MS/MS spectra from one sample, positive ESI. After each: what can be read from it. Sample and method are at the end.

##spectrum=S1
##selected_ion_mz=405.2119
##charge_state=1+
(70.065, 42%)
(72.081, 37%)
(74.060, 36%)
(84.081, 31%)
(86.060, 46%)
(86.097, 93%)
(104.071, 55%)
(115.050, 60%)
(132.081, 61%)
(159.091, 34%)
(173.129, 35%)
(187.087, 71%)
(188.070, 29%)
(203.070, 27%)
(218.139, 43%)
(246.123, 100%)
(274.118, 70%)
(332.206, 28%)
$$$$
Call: C20H29N4O5+; most likely C20H28N4O5 as [M+H]+. No structure assigned. Class: Carboxylic acids and derivatives. Estimated probability 0.95. Retention 2.6 min.
Fragment ions: 70.065 C4H8N+ | 72.081 C4H10N+ | 74.060 C3H8NO+ | 84.081 C5H10N+ | 86.060 C4H8NO+ | 86.097 C5H12N+ | 104.071 C4H10NO2+ | 115.050 C4H7N2O2+ | 132.081 C9H10N+ | 159.091 C10H11N2+ | 173.129 C8H17N2O2+ | 187.087 C11H11N2O+ | 188.070 C11H10NO2+ | 203.070 C12H11O3+ | 218.139 C10H20NO4+ (loss of C10H9N3O) | 246.123 C13H16N3O2+ (loss of C7H13NO3) | 274.118 C14H16N3O3+ (loss of C6H13NO2)
Structure candidates for C20H28N4O5 [M+H]+, most likely first: CCC(C)C(NC(=O)C(Cc1c[nH]c2ccccc12)NC(=O)C(N)CO)C(=O)O, p=0.22 | CC(C)CC(NC(=O)C(Cc1c[nH]c2ccccc12)NC(=O)C(N)CO)C(=O)O, p=0.09 | not listed, p=0.69

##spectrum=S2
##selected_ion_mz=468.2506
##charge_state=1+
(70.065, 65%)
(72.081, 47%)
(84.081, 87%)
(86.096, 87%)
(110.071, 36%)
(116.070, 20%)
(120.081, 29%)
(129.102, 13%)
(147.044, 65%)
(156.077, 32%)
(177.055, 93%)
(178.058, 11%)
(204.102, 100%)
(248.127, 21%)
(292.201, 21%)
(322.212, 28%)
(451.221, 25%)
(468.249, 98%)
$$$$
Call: [M+H]+ of C26H33N3O5; a weak lead is COc1cc(C=CC(=O)N(CCCCN)CCCNC(=O)C=Cc2ccc(O)cc2)ccc1O or something close to it. Estimated probability 0.52. Retention 2.6 min.
Fragment ions: 70.065 C4H8N+ | 72.081 C4H10N+ | 84.081 C5H10N+ | 86.096 C5H12N+ | 110.071 C5H8N3+ | 116.070 C5H10NO2+ | 120.081 C8H10N+ | 129.102 C6H13N2O+ | 147.044 C9H7O2+ | 156.077 C6H10N3O2+ | 177.055 C10H9O3+ | 204.102 C12H14NO2+ | 248.127 C14H18NO3+ | 292.201 C16H26N3O2+ (loss of C10H8O3) | 322.212 C17H28N3O3+ (loss of C9H6O2) | 451.221 C26H31N2O5+ (loss of NH3) | 468.249 precursor
Structure candidates for C26H33N3O5 [M+H]+, most likely first: COc1cc(C=CC(=O)N(CCCCN)CCCNC(=O)C=Cc2ccc(O)cc2)ccc1O, p=0.08 | COc1cc(C=CC(=O)NCCCCNCCCNC(=O)C=Cc2ccc(O)cc2)ccc1O, p=0.07 | COc1cc(C=CC(=O)NCCCN(CCCCN)C(=O)C=Cc2ccc(O)cc2)ccc1O, p=0.06 | COc1cc(C=CC(=O)NCCCNCCCCNC(=O)C=Cc2ccc(O)cc2)ccc1O, p=0.06 | not listed, p=0.73

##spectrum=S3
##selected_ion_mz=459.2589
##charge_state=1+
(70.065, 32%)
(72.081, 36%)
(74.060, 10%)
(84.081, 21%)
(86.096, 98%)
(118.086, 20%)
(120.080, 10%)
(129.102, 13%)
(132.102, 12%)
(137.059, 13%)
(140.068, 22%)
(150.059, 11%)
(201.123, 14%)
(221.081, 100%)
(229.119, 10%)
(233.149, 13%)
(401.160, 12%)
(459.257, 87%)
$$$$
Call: Tentative composition C24H35N4O5+. This spectrum alone may not be enough to confirm it. Estimated probability 0.66. Retention 2.6 min.
Fragment ions: 70.065 C4H8N+ | 72.081 C4H10N+ | 74.060 C3H8NO+ | 84.081 C5H10N+ | 86.096 C5H12N+ | 118.086 C5H12NO2+ | 120.080 C8H10N+ | 129.102 C6H13N2O+ | 132.102 C6H14NO2+ | 137.059 C8H9O2+ | 201.123 C9H17N2O3+ | 229.119 C10H17N2O4+ | 233.149 C10H21N2O4+ | 459.257 precursor
Structure candidates for C24H34N4O5 [M+H]+, most likely first: CC(C)C(N)C(=O)N1CCCC1C(=O)N1CCCC1C(=O)NC(Cc1ccccc1)C(=O)O (in silico), p=0.14 | not listed, p=0.86

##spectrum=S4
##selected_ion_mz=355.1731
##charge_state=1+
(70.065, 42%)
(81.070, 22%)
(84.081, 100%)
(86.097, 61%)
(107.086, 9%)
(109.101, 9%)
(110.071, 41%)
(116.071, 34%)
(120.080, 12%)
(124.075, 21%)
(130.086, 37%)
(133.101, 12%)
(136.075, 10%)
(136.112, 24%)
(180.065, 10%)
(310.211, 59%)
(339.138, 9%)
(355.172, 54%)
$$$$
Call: Low-mass fragments fit 136.112 C9H14N+, 133.101 C10H13+, 120.080 C8H10N+, 116.071 C5H10NO2+, 109.101 C8H13+, 107.086 C8H11+, 86.097 C5H12N+, 84.081 C5H10N+, 81.070 C6H9+, 70.065 C4H8N+. Often a marker: 86.097 (leucine or isoleucine immonium), 84.081 (lysine or pipecolate immonium), 70.065 (proline immonium); isomers are possible. No confident formula. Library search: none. Retention 2.6 min.

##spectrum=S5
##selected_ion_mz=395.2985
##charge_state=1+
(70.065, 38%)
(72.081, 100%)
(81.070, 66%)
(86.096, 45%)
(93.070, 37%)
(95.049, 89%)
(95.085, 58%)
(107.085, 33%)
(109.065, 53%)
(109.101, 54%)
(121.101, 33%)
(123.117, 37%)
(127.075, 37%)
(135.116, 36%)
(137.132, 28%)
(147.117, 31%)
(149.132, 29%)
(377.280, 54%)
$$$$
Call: Low-mass fragments fit 149.132 C11H17+, 147.117 C11H15+, 137.132 C10H17+, 135.116 C10H15+, 123.117 C9H15+, 109.101 C8H13+, 107.085 C8H11+, 95.085 C7H11+, 93.070 C7H9+, 86.096 C5H12N+, 81.070 C6H9+, 72.081 C4H10N+, 70.065 C4H8N+. Often a marker: 86.096 (leucine or isoleucine immonium), 70.065 (proline immonium); isomers are possible. No confident formula. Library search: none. Retention 2.7 min.

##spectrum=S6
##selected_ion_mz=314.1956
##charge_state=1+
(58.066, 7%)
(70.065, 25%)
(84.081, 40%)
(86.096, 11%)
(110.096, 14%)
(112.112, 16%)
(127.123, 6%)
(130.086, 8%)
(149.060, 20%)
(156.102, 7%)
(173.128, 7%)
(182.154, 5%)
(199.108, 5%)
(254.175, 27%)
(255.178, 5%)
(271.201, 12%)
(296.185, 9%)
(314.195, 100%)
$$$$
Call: Mass differences fit H2O to 296.185, C2H4O2 to 254.175, C5H8O4 to 182.154. Formula candidates: C16H28NO5+, score 0.88. Top candidate: [M+H]+ of C16H27NO5. Under C16H28NO5+: fragments: 296.185 C16H26NO4+, 254.175 C14H24NO3+, 182.154 C11H20NO+, 156.102 C8H14NO2+, 149.060 C9H9O2+, 130.086 C6H12NO2+, 112.112 C7H14N+, 110.096 C7H12N+, 86.096 C5H12N+, 84.081 C5H10N+, 70.065 C4H8N+, 58.066 C3H8N+. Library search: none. Retention 2.6 min.

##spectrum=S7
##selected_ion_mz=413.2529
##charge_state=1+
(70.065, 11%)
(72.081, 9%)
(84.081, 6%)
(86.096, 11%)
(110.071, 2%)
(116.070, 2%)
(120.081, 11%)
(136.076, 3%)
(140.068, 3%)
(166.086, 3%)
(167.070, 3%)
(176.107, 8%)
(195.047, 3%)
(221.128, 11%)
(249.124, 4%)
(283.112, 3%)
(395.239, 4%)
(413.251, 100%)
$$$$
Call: Low-mass fragments fit 120.081 C8H10N+, 116.070 C5H10NO2+, 86.096 C5H12N+, 84.081 C5H10N+, 72.081 C4H10N+, 70.065 C4H8N+. Often a marker: 120.081 (phenylalanine immonium), 86.096 (leucine or isoleucine immonium), 84.081 (lysine or pipecolate immonium); isomers are possible. Formula candidates: C23H33N4O3+, score 0.09. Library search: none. Retention 2.6 min.

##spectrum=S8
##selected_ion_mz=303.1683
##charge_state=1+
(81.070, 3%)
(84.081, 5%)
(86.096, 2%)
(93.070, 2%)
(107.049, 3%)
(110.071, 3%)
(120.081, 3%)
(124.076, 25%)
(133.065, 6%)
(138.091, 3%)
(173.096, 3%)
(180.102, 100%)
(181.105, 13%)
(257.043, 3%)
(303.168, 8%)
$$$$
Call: Tentative composition C17H23N2O3+. Estimated probability 0.53. Retention 2.7 min.
Fragment ions: 84.081 C5H10N+ | 124.076 C7H10NO+ (loss of C10H13NO2) | 133.065 C9H9O+ (loss of C8H14N2O2) | 180.102 C10H14NO2+ (loss of C7H9NO) | 303.168 precursor

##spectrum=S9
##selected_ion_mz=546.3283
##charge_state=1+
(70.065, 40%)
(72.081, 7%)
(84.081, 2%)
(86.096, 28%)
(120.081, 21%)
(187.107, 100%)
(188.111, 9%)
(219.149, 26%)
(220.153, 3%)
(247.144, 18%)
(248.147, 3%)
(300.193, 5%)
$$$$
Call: C28H44N5O6+; most likely C28H43N5O6 as [M+H]+. No structure assigned. Class: Polypeptides. Estimated probability 0.89. Retention 2.7 min.
Fragment ions: 70.065 C4H8N+ | 72.081 C4H10N+ | 86.096 C5H12N+ | 120.081 C8H10N+ | 187.107 C8H15N2O3+ | 219.149 C13H19N2O+ | 247.144 C14H19N2O2+

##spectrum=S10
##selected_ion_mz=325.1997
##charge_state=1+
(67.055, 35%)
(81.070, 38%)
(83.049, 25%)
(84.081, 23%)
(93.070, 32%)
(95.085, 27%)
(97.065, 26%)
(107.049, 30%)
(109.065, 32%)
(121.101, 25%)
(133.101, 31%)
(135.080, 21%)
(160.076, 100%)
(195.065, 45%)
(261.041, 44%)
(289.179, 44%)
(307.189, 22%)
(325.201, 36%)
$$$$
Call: Mass differences fit H2O to 307.189, 2 H2O to 289.179. Low-mass fragments fit 133.101 C10H13+, 95.085 C7H11+, 93.070 C7H9+, 84.081 C5H10N+, 83.049 C5H7O+, 81.070 C6H9+, 67.055 C5H7+. Often a marker: 84.081 (lysine or pipecolate immonium); isomers are possible. No confident formula. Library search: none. Retention 2.7 min.

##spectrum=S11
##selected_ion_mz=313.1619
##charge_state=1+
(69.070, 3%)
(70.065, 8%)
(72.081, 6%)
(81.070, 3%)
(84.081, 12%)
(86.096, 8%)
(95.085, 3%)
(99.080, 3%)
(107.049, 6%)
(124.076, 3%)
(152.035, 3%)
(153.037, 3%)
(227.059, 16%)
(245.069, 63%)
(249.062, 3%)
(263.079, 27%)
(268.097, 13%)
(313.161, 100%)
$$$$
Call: Low-mass fragments fit 86.096 C5H12N+, 84.081 C5H10N+, 81.070 C6H9+, 72.081 C4H10N+, 70.065 C4H8N+, 69.070 C5H9+. Often a marker: 84.081 (lysine or pipecolate immonium); isomers are possible. No confident formula. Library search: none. Retention 2.7 min.

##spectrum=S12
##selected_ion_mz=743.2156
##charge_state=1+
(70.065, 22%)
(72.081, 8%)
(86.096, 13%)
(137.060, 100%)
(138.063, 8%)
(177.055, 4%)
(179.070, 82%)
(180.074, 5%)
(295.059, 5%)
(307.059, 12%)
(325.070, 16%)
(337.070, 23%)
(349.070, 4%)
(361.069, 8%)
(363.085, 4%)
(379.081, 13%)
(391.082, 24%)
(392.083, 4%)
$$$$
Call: Low-mass fragments fit 86.096 C5H12N+, 72.081 C4H10N+, 70.065 C4H8N+. Often a marker: 70.065 (proline immonium); isomers are possible. No confident formula. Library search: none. Retention 2.7 min.

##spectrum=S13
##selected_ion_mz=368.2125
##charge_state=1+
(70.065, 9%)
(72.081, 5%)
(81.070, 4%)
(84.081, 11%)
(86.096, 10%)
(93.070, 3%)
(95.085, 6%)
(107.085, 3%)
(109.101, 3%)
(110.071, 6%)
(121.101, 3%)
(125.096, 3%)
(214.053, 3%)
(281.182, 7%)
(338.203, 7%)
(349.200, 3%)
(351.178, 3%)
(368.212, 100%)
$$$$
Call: [M+H]+ of C22H26FN3O; best candidate, uncertain: CN(C)C1CCN(CCCOc2ccc(-c3ccc(C#N)cc3)cc2F)C1. Estimated probability 0.50. Retention 2.7 min.
Fragment ions: 70.065 C4H8N+ | 72.081 C4H10N+ | 81.070 C6H9+ | 84.081 C5H10N+ | 86.096 C5H12N+ | 93.070 C7H9+ | 95.085 C7H11+ | 107.085 C8H11+ | 109.101 C8H13+ | 110.071 C5H8N3+ | 125.096 C8H13O+ | 214.053 C12H7FN2O+• | 338.203 C21H25FN3+ (loss of CH2O) | 368.212 precursor
Structure candidates for C22H26FN3O [M+H]+, most likely first: CN(C)C1CCN(CCCOc2ccc(-c3ccc(C#N)cc3)cc2F)C1, p=0.50 | not listed, p=0.50

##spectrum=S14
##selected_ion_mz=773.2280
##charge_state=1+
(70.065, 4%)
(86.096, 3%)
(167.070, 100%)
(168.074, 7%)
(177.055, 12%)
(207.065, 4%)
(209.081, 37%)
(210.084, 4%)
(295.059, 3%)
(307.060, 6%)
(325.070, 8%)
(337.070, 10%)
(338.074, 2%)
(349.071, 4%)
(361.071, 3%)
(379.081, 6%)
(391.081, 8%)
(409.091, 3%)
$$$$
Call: Tentative composition C37H41O18+. Class: Flavonoids. Estimated probability 0.89. Retention 2.6 min.
Fragment ions: 167.070 C9H11O3+ | 177.055 C10H9O3+ | 209.081 C11H13O4+ | 307.060 C18H11O5+ | 325.070 C18H13O6+ | 337.070 C19H13O6+ | 379.081 C21H15O7+ | 391.081 C22H15O7+

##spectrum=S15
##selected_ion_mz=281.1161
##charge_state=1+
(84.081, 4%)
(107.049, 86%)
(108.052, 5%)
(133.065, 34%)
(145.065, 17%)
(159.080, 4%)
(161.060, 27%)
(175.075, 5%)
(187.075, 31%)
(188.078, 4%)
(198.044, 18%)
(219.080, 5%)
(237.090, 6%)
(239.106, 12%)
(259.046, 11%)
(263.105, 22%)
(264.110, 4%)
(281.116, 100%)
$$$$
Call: The ion is C18H17O3+. Estimated probability 1.00. Retention 2.7 min.
Fragment ions: 107.049 C7H7O+ (loss of C11H10O2) | 133.065 C9H9O+ (loss of C9H8O2) | 145.065 C10H9O+ (loss of C8H8O2) | 159.080 C11H11O+ (loss of C7H6O2) | 161.060 C10H9O2+ (loss of C8H8O) | 175.075 C11H11O2+ (loss of C7H6O) | 187.075 C12H11O2+ (loss of C6H6O) | 219.080 C16H11O+ (loss of C2H6O2) | 237.090 C16H13O2+ (loss of C2H4O) | 239.106 C16H15O2+ (loss of C2H2O) | 263.105 C18H15O2+ (loss of H2O) | 281.116 precursor
Structure candidates, most likely first: Enterolactone, O=C1OCC(Cc2cccc(O)c2)C1Cc1cccc(O)c1 as [M+H-H2O]+, p=0.24 | O=CC(=Cc1ccc(O)cc1)CC=Cc1ccc(O)cc1 as [M+H]+, p=0.09 | not listed, p=0.67

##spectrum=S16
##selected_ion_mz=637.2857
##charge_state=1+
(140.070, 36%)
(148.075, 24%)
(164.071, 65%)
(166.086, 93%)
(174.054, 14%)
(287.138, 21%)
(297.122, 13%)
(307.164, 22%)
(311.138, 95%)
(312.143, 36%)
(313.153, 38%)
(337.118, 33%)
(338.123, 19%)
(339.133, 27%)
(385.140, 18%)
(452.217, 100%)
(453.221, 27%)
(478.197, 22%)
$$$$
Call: Tentative composition C33H41N4O9+. Estimated probability 0.74. Retention 2.6 min.
Fragment ions: 140.070 C7H10NO2+ | 148.075 C9H10NO+ | 164.071 C9H10NO2+ | 166.086 C9H12NO2+ | 174.054 C10H8NO2+ | 287.138 C16H19N2O3+ | 297.122 C17H17N2O3+ | 307.164 C16H23N2O4+ | 311.138 C18H19N2O3+ | 313.153 C18H21N2O3+ | 337.118 C19H17N2O4+ | 338.123 C16H20NO7+ | 339.133 C19H19N2O4+ | 385.140 C20H21N2O6+ | 452.217 C25H30N3O5+ (loss of C8H11NO4) | 478.197 C26H28N3O6+ (loss of C7H13NO3)

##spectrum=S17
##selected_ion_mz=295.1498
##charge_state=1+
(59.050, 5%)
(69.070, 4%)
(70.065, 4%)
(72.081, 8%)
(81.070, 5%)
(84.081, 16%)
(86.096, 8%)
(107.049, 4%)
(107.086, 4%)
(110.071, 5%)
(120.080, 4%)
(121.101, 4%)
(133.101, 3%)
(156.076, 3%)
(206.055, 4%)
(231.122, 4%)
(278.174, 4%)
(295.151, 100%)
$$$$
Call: Formula candidates: C11H23N2O7+, score 0.70. Top candidate: [M+H]+ of C11H22N2O7. Under C11H23N2O7+: peaks explained: 133.101 C10H13+, 120.080 C8H10N+, 107.086 C8H11+, 107.049 C7H7O+, 86.096 C5H12N+, 84.081 C5H10N+, 81.070 C6H9+, 72.081 C4H10N+, 70.065 C4H8N+, 69.070 C5H9+, 59.050 C3H7O+. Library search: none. Retention 2.6 min.

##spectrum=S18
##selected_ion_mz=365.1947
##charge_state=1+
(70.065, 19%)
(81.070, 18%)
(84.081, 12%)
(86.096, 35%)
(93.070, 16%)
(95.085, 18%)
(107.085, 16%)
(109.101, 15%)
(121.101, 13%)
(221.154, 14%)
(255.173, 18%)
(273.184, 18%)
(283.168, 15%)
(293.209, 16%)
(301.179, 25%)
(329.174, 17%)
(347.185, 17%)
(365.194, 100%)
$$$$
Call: Mass differences fit H2O to 347.185, 2 H2O to 329.174, CH2O2 + H2O to 301.179. Low-mass fragments fit 109.101 C8H13+, 107.085 C8H11+, 95.085 C7H11+, 93.070 C7H9+, 86.096 C5H12N+, 84.081 C5H10N+, 81.070 C6H9+, 70.065 C4H8N+. Often a marker: 86.096 (leucine or isoleucine immonium), 84.081 (lysine or pipecolate immonium), 70.065 (proline immonium); isomers are possible. No confident formula. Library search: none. Retention 2.6 min.

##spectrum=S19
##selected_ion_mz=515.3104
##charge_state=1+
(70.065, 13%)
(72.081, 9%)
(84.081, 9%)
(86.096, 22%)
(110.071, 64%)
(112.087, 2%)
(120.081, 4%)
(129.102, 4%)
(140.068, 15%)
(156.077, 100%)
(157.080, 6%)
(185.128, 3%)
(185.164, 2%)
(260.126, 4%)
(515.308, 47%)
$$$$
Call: Low-mass fragments fit 86.096 C5H12N+, 84.081 C5H10N+, 72.081 C4H10N+, 70.065 C4H8N+. Often a marker: 86.096 (leucine or isoleucine immonium); isomers are possible. No confident formula. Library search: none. Retention 2.7 min.

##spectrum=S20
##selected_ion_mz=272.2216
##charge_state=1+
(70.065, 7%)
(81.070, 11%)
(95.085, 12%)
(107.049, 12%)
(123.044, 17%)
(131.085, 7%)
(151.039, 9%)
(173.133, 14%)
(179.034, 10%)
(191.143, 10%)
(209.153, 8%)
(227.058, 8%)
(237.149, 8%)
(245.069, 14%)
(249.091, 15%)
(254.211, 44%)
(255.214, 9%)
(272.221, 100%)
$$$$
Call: Tentative composition C15H30NO3+. Estimated probability 0.78. Retention 2.7 min.
Fragment ions: 81.070 C6H9+ (loss of C9H21NO3) | 95.085 C7H11+ (loss of C8H19NO3) | 107.049 C7H7O+ (loss of C8H23NO2) | 123.044 C7H7O2+ (loss of C8H23NO) | 131.085 C10H11+ (loss of C5H19NO3) | 173.133 C13H17+ (loss of C2H13NO3) | 191.143 C13H19O+ (loss of C2H11NO2) | 209.153 C13H21O2+ (loss of C2H9NO) | 254.211 C15H28NO2+ (loss of H2O) | 272.221 precursor

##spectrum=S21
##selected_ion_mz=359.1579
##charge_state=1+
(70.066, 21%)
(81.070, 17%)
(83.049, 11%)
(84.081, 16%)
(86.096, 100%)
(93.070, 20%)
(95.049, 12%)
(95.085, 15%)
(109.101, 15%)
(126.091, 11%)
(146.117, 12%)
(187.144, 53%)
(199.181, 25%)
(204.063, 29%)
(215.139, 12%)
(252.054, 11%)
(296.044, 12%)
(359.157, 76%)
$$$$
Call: C17H24N2NaO5+; most likely C17H24N2O5 as [M+Na]+. No structure assigned. This scan alone may not settle the call. Estimated probability 0.73. Retention 2.7 min.
Fragment ions: 70.066 C4H8N+ | 81.070 C6H9+ | 83.049 C5H7O+ | 84.081 C5H10N+ | 86.096 C5H12N+ | 93.070 C7H9+ | 95.049 C6H7O+ | 95.085 C7H11+ | 109.101 C8H13+ | 126.091 C7H12NO+ | 146.117 C7H16NO2+ | 187.144 C9H19N2O2+ (loss of C8H5NaO3) | 204.063 C9H11NNaO3+ (loss of C8H13NO2) | 215.139 C10H19N2O3+ (loss of C7H5NaO2) | 359.157 precursor

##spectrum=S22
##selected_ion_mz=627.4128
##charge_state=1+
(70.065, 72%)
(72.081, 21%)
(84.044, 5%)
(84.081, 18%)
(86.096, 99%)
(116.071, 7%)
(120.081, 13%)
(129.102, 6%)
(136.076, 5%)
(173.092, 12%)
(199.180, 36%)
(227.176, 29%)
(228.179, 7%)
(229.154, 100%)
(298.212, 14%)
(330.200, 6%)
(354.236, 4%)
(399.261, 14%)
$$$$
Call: Low-mass fragments fit 173.092 C7H13N2O3+, 120.081 C8H10N+, 116.071 C5H10NO2+, 86.096 C5H12N+, 84.081 C5H10N+, 72.081 C4H10N+, 70.065 C4H8N+. Often a marker: 86.096 (leucine or isoleucine immonium), 84.081 (lysine or pipecolate immonium), 70.065 (proline immonium); isomers are possible. No confident formula. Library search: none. Retention 2.6 min.

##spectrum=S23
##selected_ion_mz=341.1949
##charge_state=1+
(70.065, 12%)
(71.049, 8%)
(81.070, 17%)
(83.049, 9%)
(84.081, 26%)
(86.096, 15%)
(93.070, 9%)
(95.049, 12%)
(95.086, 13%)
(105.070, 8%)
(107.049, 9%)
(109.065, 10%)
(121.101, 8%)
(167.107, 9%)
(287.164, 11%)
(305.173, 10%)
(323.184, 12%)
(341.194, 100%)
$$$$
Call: Mass differences fit H2O to 323.184, 2 H2O to 305.173, 3 H2O to 287.164. Low-mass fragments fit 109.065 C7H9O+, 105.070 C8H9+, 95.086 C7H11+, 93.070 C7H9+, 86.096 C5H12N+, 84.081 C5H10N+, 83.049 C5H7O+, 81.070 C6H9+, 71.049 C4H7O+, 70.065 C4H8N+. Often a marker: 86.096 (leucine or isoleucine immonium), 84.081 (lysine or pipecolate immonium), 70.065 (proline immonium); isomers are possible. No confident formula. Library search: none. Retention 2.7 min.

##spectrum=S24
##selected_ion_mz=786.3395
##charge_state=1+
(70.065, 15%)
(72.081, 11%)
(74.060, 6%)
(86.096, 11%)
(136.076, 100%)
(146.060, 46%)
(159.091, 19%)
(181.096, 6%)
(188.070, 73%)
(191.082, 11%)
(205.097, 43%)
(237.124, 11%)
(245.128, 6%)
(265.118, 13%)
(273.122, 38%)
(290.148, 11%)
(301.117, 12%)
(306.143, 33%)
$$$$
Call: Low-mass fragments fit 159.091 C10H11N2+, 86.096 C5H12N+, 74.060 C3H8NO+, 72.081 C4H10N+, 70.065 C4H8N+. Often a marker: 159.091 (tryptophan immonium); isomers are possible. No confident formula. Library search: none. Retention 2.7 min.

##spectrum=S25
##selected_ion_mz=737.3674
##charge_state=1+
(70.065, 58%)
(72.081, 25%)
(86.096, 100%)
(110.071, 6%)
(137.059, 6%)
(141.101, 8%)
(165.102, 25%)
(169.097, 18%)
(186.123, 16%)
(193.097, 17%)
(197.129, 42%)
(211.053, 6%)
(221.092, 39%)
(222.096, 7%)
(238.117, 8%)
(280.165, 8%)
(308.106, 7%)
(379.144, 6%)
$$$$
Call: Low-mass fragments fit 86.096 C5H12N+, 72.081 C4H10N+, 70.065 C4H8N+. Often a marker: 86.096 (leucine or isoleucine immonium), 70.065 (proline immonium); isomers are possible. No confident formula. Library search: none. Retention 2.7 min.

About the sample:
Organism: Mus musculus
MS platform: Q Exactive
Preparation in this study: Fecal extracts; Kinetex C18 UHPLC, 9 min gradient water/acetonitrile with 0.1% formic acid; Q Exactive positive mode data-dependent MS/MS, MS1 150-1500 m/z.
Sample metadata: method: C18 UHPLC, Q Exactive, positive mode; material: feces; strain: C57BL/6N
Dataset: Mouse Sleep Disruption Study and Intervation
Keywords: Sleep Disruption
MassIVE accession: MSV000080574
